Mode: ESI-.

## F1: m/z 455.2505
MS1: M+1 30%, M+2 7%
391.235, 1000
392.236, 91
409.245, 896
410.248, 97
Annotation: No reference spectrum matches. Formula: undetermined. Precursor loses CH2O2 to 409.245, CH2O2 + H2O to 391.235. Observed at 6.2 min. Collision energy 30.

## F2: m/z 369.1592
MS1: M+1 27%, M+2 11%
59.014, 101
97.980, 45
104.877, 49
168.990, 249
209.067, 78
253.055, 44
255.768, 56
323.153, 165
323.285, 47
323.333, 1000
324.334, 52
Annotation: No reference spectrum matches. Formula: undetermined. Precursor loses CH2O2 to 323.153. Observed at 6.2 min. Collision energy 30.

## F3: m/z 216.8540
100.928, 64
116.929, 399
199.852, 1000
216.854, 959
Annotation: Likely inorganic or metal-containing ion. This scan alone may not settle the call. Estimated probability 0.78. Observed at 6.3 min. Collision energy 30.

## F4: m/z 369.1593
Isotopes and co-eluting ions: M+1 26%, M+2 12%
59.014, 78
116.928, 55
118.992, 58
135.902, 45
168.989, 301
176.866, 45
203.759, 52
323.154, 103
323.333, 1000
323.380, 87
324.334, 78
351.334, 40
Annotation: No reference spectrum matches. Formula: undetermined. Precursor loses CH2O2 to 323.154. Observed at 6.2 min. Collision energy 30.

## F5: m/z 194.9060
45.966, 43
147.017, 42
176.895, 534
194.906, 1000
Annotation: Likely inorganic or metal-containing ion. This scan alone may not settle the call. Estimated probability 0.78. Observed at 6.3 min. Collision energy 30.

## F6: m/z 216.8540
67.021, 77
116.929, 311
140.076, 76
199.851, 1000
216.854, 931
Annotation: Likely inorganic or metal-containing ion. Estimated probability 0.65. Observed at 6.2 min. Collision energy 30.

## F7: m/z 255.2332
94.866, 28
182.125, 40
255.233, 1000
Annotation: Ion formula probably C16H31O2-. This scan alone may not settle the call. The spectrum may be mixed. Observed at 6.2 min. Collision energy 30.

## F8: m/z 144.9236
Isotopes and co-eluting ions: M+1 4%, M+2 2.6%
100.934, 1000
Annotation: Likely inorganic or metal-containing ion. This scan alone may not settle the call. Estimated probability 0.78. Observed at 6.1 min. Collision energy 30.

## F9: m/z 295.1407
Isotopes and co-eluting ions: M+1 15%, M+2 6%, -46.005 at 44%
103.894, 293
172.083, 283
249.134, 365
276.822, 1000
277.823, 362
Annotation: Ion formula probably C12H23O8-. This scan alone may not settle the call. Some main peaks are unassigned, so the spectrum may be mixed. Observed at 6.2 min. Collision energy 30.

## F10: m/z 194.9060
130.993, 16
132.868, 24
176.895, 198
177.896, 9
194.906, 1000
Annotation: Likely inorganic or metal-containing ion. Estimated probability 0.80. Observed at 6.2 min. Collision energy 30.

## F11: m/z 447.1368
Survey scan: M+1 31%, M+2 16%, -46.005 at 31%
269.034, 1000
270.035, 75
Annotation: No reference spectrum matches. Tentative formulas, best first: C16H23N4O11-, score 0.20. Observed at 6.2 min. Collision energy 30.

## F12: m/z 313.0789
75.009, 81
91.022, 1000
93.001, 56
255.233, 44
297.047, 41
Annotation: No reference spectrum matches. Tentative formulas, best first: C11H21O6S2-, score 0.81; C14H18ClN2O2S-, score 0.18. The first would be C11H22O6S2 as [M-H]-. Assuming C11H21O6S2-: fragments: 297.047 C10H17O6S2-, 93.001 C2H5O2S-, 91.022 C3H7OS-, 75.009 C2H3O3-. Observed at 6.2 min. Collision energy 30.

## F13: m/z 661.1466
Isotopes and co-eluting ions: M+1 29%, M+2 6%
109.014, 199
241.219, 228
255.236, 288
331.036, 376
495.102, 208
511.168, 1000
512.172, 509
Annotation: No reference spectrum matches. Tentative formulas, best first: C27H33O17S-, score 0.12. Observed at 6.3 min. Collision energy 30.

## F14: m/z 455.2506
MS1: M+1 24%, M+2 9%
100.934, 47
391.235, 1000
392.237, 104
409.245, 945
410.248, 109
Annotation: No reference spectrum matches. Formula: undetermined. Precursor loses CH2O2 to 409.245, CH2O2 + H2O to 391.235. Observed at 6.3 min. Collision energy 30.

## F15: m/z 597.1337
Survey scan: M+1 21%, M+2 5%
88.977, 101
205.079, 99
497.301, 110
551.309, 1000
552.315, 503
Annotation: Ion formula probably C34H26ClO8-. This ion alone may not settle the call. Some main peaks are unassigned, so the spectrum may be mixed. Observed at 6.2 min. Collision energy 30.

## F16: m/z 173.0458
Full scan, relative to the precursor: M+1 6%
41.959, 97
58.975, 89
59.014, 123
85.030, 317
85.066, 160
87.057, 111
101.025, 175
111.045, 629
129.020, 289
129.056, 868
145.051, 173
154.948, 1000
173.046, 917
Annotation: Likely formula C7H10O5 ([M-H]-, ion C7H9O5-). Estimated probability 0.98. Observed at 6.2 min. Collision energy 30.
Structure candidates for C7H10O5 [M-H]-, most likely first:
  2-Oxoheptanedioic acid, O=C(O)CCCCC(=O)C(=O)O: 0.30
  C=C(C(=O)O)C(O)CCC(=O)O (in silico): 0.05
  2-(2-oxoethyl)pentanedioic acid, O=CCC(CCC(=O)O)C(=O)O: 0.04
  O=C(O)CCC1OC(=O)CC1O (in silico): 0.03
  not listed: 0.58
Annotated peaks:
  173.046: C7H9O5- precursor
  145.051: C6H9O4- loss of CO
  129.056: C6H9O3- loss of CO2
  129.020: C5H5O4- loss of C2H4O
  111.045: C6H7O2- loss of CH2O3
  101.025: C4H5O3- loss of C3H4O2
  85.066: C5H9O- loss of C2O4
  85.030: C4H5O2- loss of C3H4O3
  59.014: C2H3O2-

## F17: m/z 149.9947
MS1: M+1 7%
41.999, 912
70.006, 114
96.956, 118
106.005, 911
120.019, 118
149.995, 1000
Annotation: Ion formula probably C5N3O3-. Observed at 6.3 min. Collision energy 30.

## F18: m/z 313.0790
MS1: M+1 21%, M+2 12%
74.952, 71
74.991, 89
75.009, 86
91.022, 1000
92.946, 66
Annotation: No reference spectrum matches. Tentative formulas, best first: C11H21O6S2-, score 0.84. The first would be C11H22O6S2 as [M-H]-. Assuming C11H21O6S2-: assigned ions: 91.022 C3H7OS-, 75.009 C2H3O3-, 74.991 C2H3OS-. Observed at 6.3 min. Collision energy 30.

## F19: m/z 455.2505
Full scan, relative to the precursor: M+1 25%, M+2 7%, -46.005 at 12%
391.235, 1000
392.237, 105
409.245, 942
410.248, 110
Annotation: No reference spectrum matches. Formula: undetermined. Precursor loses CH2O2 to 409.245, CH2O2 + H2O to 391.235. Observed at 6.2 min. Collision energy 30.

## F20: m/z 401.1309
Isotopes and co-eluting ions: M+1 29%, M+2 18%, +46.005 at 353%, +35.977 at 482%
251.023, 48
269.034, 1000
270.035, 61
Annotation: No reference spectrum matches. Tentative formulas, best first: C17H26N2O5PS-, score 0.76. The first would be C17H27N2O5PS as [M-H]-. Assuming C17H26N2O5PS-: peaks explained: 269.034 C10H10N2O5P-, 251.023 C10H8N2O4P-. Observed at 6.1 min. Collision energy 30.

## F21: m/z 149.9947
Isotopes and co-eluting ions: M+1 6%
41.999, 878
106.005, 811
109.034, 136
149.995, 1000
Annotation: Ion formula probably C5N3O3-. Observed at 6.2 min. Collision energy 30.

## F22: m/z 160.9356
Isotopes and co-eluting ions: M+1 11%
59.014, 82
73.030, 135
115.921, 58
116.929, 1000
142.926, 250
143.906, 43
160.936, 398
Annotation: Likely inorganic or metal-containing ion. Estimated probability 0.80. Observed at 6.2 min. Collision energy 30.

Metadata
Mass spectrometer: Thermo Orbitrap Exploris 120
Study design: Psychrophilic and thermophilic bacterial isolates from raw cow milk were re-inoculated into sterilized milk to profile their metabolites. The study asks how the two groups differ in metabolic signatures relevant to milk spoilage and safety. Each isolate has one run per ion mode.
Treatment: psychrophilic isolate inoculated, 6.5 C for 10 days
Strain: isolate D73
Method: negative ion mode
Group: psychrophile
Material: sterilized milk culture
Study: Community structure and metabolite profiles of psychrophiles and thermophiles in bovine raw milk from arid inland areas
